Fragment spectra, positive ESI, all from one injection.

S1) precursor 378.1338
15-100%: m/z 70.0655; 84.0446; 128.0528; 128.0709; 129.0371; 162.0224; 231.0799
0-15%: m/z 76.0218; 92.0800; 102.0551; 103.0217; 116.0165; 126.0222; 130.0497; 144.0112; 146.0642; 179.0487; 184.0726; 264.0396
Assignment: Fragments with one fitting formula: 130.0497 C5H8NO3+, 128.0709 C6H10NO2+, 84.0446 C4H6NO+, 70.0655 C4H8N+. Possible markers: 84.0446 (glutamate or glutamine fragment), 70.0655 (proline immonium). Ranked ion formulas (unconfirmed): C14H24N3O7S+, score 0.17. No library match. RT = 20 s

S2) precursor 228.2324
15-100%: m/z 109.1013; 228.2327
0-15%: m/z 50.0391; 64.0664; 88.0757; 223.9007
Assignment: Tentatively Tetradecanamide, CCCCCCCCCCCCCC(N)=O or a related isomer (C14H29NO, [M+H]+). RT = 252 s.
Ranked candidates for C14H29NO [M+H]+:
- 66% Tetradecanamide, CCCCCCCCCCCCCC(N)=O
- 34% something else
Peaks:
- 88.0757: C4H10NO+
- 109.1013: C8H13+
- 228.2327: C14H30NO+ precursor

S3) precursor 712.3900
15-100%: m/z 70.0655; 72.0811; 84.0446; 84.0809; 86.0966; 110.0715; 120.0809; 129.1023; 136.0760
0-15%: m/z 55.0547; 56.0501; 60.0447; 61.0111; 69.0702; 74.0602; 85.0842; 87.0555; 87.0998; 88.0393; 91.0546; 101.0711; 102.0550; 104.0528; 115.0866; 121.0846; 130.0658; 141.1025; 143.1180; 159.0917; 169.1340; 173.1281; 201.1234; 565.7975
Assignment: Fragments with one fitting formula: 159.0917 C10H11N2+, 136.0760 C8H10NO+, 129.1023 C6H13N2O+, 120.0809 C8H10N+, 110.0715 C5H8N3+, 102.0550 C4H8NO2+, 101.0711 C4H9N2O+, 87.0555 C3H7N2O+, 86.0966 C5H12N+, 84.0809 C5H10N+, 84.0446 C4H6NO+, 74.0602 C3H8NO+, 72.0811 C4H10N+, 70.0655 C4H8N+, 69.0702 C5H9+, 56.0501 C3H6N+, 55.0547 C4H7+. Possible markers: 136.0760 (tyrosine immonium), 120.0809 (phenylalanine immonium), 110.0715 (histidine immonium). No confident formula. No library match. RT = 297 s

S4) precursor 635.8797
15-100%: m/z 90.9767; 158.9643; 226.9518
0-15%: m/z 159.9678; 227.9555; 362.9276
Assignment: Likely inorganic or metal-containing ion. RT = 707 s

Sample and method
Sample origin: Mus musculus
MS platform: Q Exactive
Study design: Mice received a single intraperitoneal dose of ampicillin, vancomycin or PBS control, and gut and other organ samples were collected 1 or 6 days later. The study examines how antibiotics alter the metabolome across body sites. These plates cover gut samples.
Extract: methanol-water (1:1)
Method: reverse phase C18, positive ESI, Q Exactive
Material: esophagus
Project: ABX 3D Mouse Plates 1-16
Accession: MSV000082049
